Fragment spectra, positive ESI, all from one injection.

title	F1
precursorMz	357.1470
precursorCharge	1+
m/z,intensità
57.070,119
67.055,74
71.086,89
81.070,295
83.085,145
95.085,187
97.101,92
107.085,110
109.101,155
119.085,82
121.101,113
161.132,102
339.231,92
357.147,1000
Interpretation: Small ions: 161.132 C12H17+, 121.101 C9H13+, 119.085 C9H11+, 109.101 C8H13+, 107.085 C8H11+, 97.101 C7H13+, 95.085 C7H11+, 83.085 C6H11+, 81.070 C6H9+, 71.086 C5H11+, 67.055 C5H7+. No formula scored well. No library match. Retention time: 369 s.

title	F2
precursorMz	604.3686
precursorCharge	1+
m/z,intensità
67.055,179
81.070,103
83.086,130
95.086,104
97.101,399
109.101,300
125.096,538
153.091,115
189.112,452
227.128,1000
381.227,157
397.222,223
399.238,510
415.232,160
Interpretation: Ion formula probably C30H54NO11+. Retention time: 362 s.
Peak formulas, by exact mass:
  67.055 = C5H7+
  81.070 = C6H9+
  83.086 = C6H11+
  95.086 = C7H11+
  97.101 = C7H13+
  109.101 = C8H13+
  125.096 = C8H13O+
  153.091 = C9H13O2+
  189.112 = C9H17O4+
  227.128 = C12H19O4+
  381.227 = C21H33O6+
  397.222 = C21H33O7+
  399.238 = C21H35O7+
  415.232 = C21H35O8+

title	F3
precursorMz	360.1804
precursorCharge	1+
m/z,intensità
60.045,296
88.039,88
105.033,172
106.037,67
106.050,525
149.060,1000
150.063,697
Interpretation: Ion formula probably C20H26NO5+. This ion alone may not settle the call. Retention time: 351 s.
Peak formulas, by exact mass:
  105.033 = C7H5O+
  149.060 = C9H9O2+

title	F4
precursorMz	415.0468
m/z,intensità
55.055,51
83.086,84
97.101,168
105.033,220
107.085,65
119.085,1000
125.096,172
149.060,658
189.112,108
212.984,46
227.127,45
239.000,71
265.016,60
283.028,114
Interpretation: Small ions: 125.096 C8H13O+, 119.085 C9H11+, 107.085 C8H11+, 97.101 C7H13+, 83.086 C6H11+, 55.055 C4H7+. No formula scored well. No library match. Retention time: 354 s.

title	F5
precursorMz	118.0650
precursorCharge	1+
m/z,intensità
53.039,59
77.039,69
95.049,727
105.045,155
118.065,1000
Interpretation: Ion formula probably C8H8N+. Retention time: 347 s.

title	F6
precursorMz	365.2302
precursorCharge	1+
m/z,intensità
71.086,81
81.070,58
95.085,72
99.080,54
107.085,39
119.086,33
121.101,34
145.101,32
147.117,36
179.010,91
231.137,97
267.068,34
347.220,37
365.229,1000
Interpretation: Neutral losses: H2O to 347.220. Small ions: 147.117 C11H15+, 145.101 C11H13+, 121.101 C9H13+, 119.086 C9H11+, 107.085 C8H11+, 99.080 C6H11O+, 95.085 C7H11+, 81.070 C6H9+, 71.086 C5H11+. No formula scored well. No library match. Retention time: 363 s.

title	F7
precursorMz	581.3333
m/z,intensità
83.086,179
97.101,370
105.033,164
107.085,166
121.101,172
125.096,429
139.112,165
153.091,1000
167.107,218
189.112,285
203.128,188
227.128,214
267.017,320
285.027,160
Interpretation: Small ions: 167.107 C10H15O2+, 153.091 C9H13O2+, 139.112 C9H15O+, 125.096 C8H13O+, 121.101 C9H13+, 107.085 C8H11+, 97.101 C7H13+, 83.086 C6H11+. Candidate ion formulas, none certain: C32H45N4O6+ (score 0.47, explains 100%); C30H50N2O7P+ (score 0.15, explains 96%). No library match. Retention time: 349 s.

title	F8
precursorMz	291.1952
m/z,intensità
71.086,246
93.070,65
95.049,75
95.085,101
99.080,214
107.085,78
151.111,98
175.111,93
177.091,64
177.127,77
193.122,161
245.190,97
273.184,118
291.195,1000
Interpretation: A weak lead: FA 18:4;O2, C18H28O4, [M+H-H2O]+. Retention time: 343 s.
Peak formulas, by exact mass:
  71.086 = C5H11+
  93.070 = C7H9+
  95.049 = C6H7O+
  95.085 = C7H11+
  99.080 = C6H11O+
  107.085 = C8H11+
  151.111 = C10H15O+
  175.111 = C12H15O+
  177.091 = C11H13O2+
  177.127 = C12H17O+
  193.122 = C12H17O2+ loss of C6H10O
  245.190 = C17H25O+ loss of CH2O2
  273.184 = C18H25O2+ loss of H2O
  291.195 = C18H27O3+ (precursor)

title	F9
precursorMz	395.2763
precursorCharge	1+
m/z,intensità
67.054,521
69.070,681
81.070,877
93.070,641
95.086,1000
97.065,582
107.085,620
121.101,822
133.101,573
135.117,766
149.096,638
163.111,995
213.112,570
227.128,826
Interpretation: Small ions: 163.111 C11H15O+, 149.096 C10H13O+, 135.117 C10H15+, 133.101 C10H13+, 121.101 C9H13+, 107.085 C8H11+, 97.065 C6H9O+, 95.086 C7H11+, 93.070 C7H9+, 81.070 C6H9+, 69.070 C5H9+, 67.054 C5H7+. No formula scored well. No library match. Retention time: 367 s.

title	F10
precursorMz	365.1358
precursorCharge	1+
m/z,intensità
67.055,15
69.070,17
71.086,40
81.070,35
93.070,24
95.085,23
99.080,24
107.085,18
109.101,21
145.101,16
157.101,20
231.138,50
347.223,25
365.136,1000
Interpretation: Ion formula probably C20H22NaO5+. Retention time: 369 s.
Peak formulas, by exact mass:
  67.055 = C5H7+
  69.070 = C5H9+
  71.086 = C5H11+
  81.070 = C6H9+
  93.070 = C7H9+
  95.085 = C7H11+
  99.080 = C6H11O+
  107.085 = C8H11+
  109.101 = C8H13+
  145.101 = C11H13+
  157.101 = C12H13+
  231.138 = C15H19O2+
  365.136 = C20H22NaO5+ (precursor)

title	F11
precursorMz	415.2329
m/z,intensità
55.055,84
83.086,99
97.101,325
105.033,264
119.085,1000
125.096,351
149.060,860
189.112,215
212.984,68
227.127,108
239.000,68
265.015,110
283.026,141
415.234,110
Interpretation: Ion formula probably C21H35O8+. A better scan would help confirm this. Retention time: 349 s.
Peak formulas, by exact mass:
  55.055 = C4H7+
  83.086 = C6H11+
  97.101 = C7H13+
  105.033 = C7H5O+
  119.085 = C9H11+
  125.096 = C8H13O+
  149.060 = C9H9O2+
  189.112 = C9H17O4+
  227.127 = C12H19O4+
  415.234 = C21H35O8+ (precursor)

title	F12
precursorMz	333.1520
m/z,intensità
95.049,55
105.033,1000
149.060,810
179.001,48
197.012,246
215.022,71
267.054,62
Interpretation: Ion formula probably C18H22NO5+. The selected precursor is its M+1 isotope peak. Retention time: 352 s.

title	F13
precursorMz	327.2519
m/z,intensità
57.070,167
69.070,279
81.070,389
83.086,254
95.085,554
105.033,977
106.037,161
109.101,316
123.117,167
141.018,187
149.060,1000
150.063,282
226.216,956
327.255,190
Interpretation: Ion C19H35O4+, likely [M+H]+ of C19H34O4; structure open. Retention time: 349 s.
Peak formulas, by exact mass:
  57.070 = C4H9+
  69.070 = C5H9+
  81.070 = C6H9+
  83.086 = C6H11+
  95.085 = C7H11+
  105.033 = C7H5O+
  109.101 = C8H13+
  123.117 = C9H15+
  149.060 = C9H9O2+
  327.255 = C19H35O4+ (precursor)

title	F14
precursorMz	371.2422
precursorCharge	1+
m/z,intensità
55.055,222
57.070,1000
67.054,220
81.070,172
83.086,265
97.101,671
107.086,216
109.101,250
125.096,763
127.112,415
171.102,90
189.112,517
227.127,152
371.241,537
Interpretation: Ion formula probably C20H35O6+. Retention time: 354 s.
Peak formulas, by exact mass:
  55.055 = C4H7+
  57.070 = C4H9+
  67.054 = C5H7+
  81.070 = C6H9+
  83.086 = C6H11+
  97.101 = C7H13+
  107.086 = C8H11+
  109.101 = C8H13+
  125.096 = C8H13O+
  127.112 = C8H15O+
  171.102 = C9H15O3+
  189.112 = C9H17O4+
  227.127 = C12H19O4+
  371.241 = C20H35O6+ (precursor)

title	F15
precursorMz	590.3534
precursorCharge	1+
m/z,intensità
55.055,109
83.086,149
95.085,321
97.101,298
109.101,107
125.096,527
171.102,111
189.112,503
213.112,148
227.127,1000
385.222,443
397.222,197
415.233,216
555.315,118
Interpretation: Candidate ion formulas, none certain: C29H52NO11+ (score 0.73, explains 93%). If C29H52NO11+: fragments: 555.315 C29H47O10+, 415.233 C21H35O8+, 397.222 C21H33O7+, 385.222 C20H33O7+, 227.127 C12H19O4+, 213.112 C11H17O4+, 189.112 C9H17O4+, 171.102 C9H15O3+, 125.096 C8H13O+, 109.101 C8H13+, 97.101 C7H13+, 95.085 C7H11+, 83.086 C6H11+, 55.055 C4H7+. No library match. Retention time: 346 s.

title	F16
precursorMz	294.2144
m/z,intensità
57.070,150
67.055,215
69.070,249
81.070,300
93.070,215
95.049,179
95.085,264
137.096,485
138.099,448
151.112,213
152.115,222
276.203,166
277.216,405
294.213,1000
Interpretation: Ion formula C18H29O3+; adduct and structure open. The selected precursor is its M+1 isotope peak. Retention time: 345 s.

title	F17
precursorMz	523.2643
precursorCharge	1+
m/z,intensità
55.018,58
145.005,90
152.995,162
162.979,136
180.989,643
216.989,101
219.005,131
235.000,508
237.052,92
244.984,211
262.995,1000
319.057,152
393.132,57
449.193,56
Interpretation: Ion formula probably C24H44O10P+. Retention time: 348 s.
Peak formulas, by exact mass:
  55.018 = C3H3O+
  145.005 = C5H6O3P+
  152.995 = C3H6O5P+
  162.979 = C4H4O5P+
  180.989 = C4H6O6P+
  216.989 = C7H6O6P+
  219.005 = C7H8O6P+
  235.000 = C7H8O7P+
  237.052 = C8H14O6P+
  244.984 = C8H6O7P+
  262.995 = C8H8O8P+
  449.193 = C20H34O9P+ loss of C4H10O
Ranked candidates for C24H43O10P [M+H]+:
  CCCCOC(=O)CC(C(=O)OCCCC)P(=O)(O)C(CC(=O)OCCCC)C(=O)OCCCC (in silico): 22%
  not listed: 78%

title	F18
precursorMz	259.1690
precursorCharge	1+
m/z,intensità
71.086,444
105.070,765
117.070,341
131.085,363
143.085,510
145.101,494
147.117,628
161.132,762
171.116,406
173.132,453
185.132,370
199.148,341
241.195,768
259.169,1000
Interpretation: Ion formula C17H23O2+; adduct and structure open. Retention time: 341 s.
Peak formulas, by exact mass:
  71.086 = C5H11+
  105.070 = C8H9+
  117.070 = C9H9+
  131.085 = C10H11+
  143.085 = C11H11+
  145.101 = C11H13+
  147.117 = C11H15+
  161.132 = C12H17+ loss of C5H6O2
  171.116 = C13H15+ loss of C4H8O2
  173.132 = C13H17+ loss of C4H6O2
  185.132 = C14H17+ loss of C3H6O2
  199.148 = C15H19+ loss of C2H4O2
  259.169 = C17H23O2+ (precursor)

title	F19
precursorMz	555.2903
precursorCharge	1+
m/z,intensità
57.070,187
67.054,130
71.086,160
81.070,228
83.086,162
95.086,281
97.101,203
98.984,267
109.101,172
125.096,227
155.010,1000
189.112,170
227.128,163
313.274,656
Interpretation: Probably LPI 16:0, C25H49O12P, as [M+H-H2O]+. Retention time: 360 s.
Peak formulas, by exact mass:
  57.070 = C4H9+
  67.054 = C5H7+
  71.086 = C5H11+
  81.070 = C6H9+
  83.086 = C6H11+
  95.086 = C7H11+
  97.101 = C7H13+
  98.984 = H4O4P+
  109.101 = C8H13+
  125.096 = C8H13O+
  155.010 = C3H8O5P+
  189.112 = C9H17O4+
  227.128 = C12H19O4+
  313.274 = C19H37O3+

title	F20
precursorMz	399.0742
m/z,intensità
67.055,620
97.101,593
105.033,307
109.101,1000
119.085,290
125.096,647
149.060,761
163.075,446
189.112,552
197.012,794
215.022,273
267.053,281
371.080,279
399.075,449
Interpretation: Neutral losses: CO to 371.080. Small ions: 125.096 C8H13O+, 119.085 C9H11+, 109.101 C8H13+, 97.101 C7H13+, 67.055 C5H7+. No formula scored well. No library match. Retention time: 355 s.

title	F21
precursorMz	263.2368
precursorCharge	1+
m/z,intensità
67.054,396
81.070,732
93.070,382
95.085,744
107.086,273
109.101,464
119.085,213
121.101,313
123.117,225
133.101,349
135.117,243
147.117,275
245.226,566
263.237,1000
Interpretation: Ion formula C18H31O+; adduct and structure open. Class: Fatty Acyls. Retention time: 345 s.
Peak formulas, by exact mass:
  67.054 = C5H7+
  81.070 = C6H9+
  93.070 = C7H9+
  95.085 = C7H11+
  107.086 = C8H11+
  109.101 = C8H13+
  119.085 = C9H11+
  121.101 = C9H13+
  123.117 = C9H15+
  133.101 = C10H13+
  135.117 = C10H15+
  147.117 = C11H15+
  245.226 = C18H29+ loss of H2O
  263.237 = C18H31O+ (precursor)

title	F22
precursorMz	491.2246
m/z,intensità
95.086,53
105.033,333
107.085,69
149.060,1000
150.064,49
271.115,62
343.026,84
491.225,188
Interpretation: Ion C24H36NaO9+, likely [M+Na]+ of C24H36O9; structure open. Retention time: 349 s.
Peak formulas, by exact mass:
  95.086 = C7H11+
  105.033 = C7H5O+
  107.085 = C8H11+
  149.060 = C9H9O2+
  271.115 = C11H20NaO6+
  491.225 = C24H36NaO9+ (precursor)

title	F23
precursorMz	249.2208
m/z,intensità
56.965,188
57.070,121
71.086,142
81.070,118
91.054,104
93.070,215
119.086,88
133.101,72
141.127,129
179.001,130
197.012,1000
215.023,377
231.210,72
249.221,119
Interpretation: Ion formula C17H29O+; adduct and structure open. A better scan would help confirm this. Some main peaks are unassigned, so the spectrum may be mixed. Retention time: 347 s.

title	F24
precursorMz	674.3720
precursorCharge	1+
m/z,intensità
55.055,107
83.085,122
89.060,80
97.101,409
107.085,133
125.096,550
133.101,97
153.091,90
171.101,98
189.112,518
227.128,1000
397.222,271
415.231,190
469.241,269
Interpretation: Small ions: 171.101 C9H15O3+, 133.101 C10H13+, 125.096 C8H13O+, 107.085 C8H11+, 97.101 C7H13+, 89.060 C4H9O2+, 83.085 C6H11+. Candidate ion formulas, none certain: C33H56NO13+ (score 0.20, explains 93%). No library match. Retention time: 347 s.

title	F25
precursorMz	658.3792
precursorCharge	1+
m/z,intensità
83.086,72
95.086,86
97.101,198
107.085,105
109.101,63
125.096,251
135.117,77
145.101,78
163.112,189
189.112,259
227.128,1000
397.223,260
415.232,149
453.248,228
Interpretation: Ion C33H56NO12+, likely [M+NH4]+ of C33H52O12; structure open. Retention time: 361 s.
Peak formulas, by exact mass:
  83.086 = C6H11+
  95.086 = C7H11+
  97.101 = C7H13+
  107.085 = C8H11+
  109.101 = C8H13+
  125.096 = C8H13O+
  135.117 = C10H15+
  145.101 = C11H13+
  163.112 = C11H15O+
  189.112 = C9H17O4+
  227.128 = C12H19O4+
  397.223 = C21H33O7+
  415.232 = C21H35O8+
  453.248 = C24H37O8+

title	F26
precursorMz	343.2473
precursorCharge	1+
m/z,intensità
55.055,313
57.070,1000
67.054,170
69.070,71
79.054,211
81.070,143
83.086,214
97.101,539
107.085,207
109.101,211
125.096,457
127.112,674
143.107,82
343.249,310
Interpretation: Ion formula probably C19H35O5+. Retention time: 343 s.
Peak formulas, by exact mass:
  55.055 = C4H7+
  57.070 = C4H9+
  67.054 = C5H7+
  69.070 = C5H9+
  79.054 = C6H7+
  81.070 = C6H9+
  83.086 = C6H11+
  97.101 = C7H13+
  107.085 = C8H11+
  109.101 = C8H13+
  125.096 = C8H13O+
  127.112 = C8H15O+
  143.107 = C8H15O2+
  343.249 = C19H35O5+ (precursor)

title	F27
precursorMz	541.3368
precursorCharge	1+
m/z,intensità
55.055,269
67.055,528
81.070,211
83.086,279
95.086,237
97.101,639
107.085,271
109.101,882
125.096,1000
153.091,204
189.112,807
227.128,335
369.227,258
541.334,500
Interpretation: Ion formula probably C29H49O9+. This ion alone may not settle the call. Retention time: 356 s.
Peak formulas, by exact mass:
  55.055 = C4H7+
  67.055 = C5H7+
  81.070 = C6H9+
  83.086 = C6H11+
  95.086 = C7H11+
  97.101 = C7H13+
  107.085 = C8H11+
  109.101 = C8H13+
  125.096 = C8H13O+
  153.091 = C9H13O2+
  189.112 = C9H17O4+
  227.128 = C12H19O4+
  369.227 = C20H33O6+
  541.334 = C29H49O9+ (precursor)

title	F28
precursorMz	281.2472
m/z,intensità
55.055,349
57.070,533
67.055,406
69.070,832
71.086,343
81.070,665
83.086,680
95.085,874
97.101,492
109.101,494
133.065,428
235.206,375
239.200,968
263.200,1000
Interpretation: Ion formula C18H33O2+; adduct and structure open. Retention time: 345 s.
Peak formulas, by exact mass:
  55.055 = C4H7+
  57.070 = C4H9+
  67.055 = C5H7+
  69.070 = C5H9+
  71.086 = C5H11+
  81.070 = C6H9+
  83.086 = C6H11+
  95.085 = C7H11+
  97.101 = C7H13+
  109.101 = C8H13+
  235.206 = C16H27O+ loss of C2H6O
  239.200 = C15H27O2+ loss of C3H6

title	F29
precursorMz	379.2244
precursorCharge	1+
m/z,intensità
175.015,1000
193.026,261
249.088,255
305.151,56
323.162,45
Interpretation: Ion formula probably C20H36KO4+. This ion alone may not settle the call. Retention time: 370 s.
Peak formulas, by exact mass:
  175.015 = C8H8KO2+
  193.026 = C8H10KO3+
  249.088 = C12H18KO3+
  305.151 = C16H26KO3+ loss of C4H10O
  323.162 = C16H28KO4+ loss of C4H8

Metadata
Source given for the study: environmental samples
Acquired on: Q Exactive
This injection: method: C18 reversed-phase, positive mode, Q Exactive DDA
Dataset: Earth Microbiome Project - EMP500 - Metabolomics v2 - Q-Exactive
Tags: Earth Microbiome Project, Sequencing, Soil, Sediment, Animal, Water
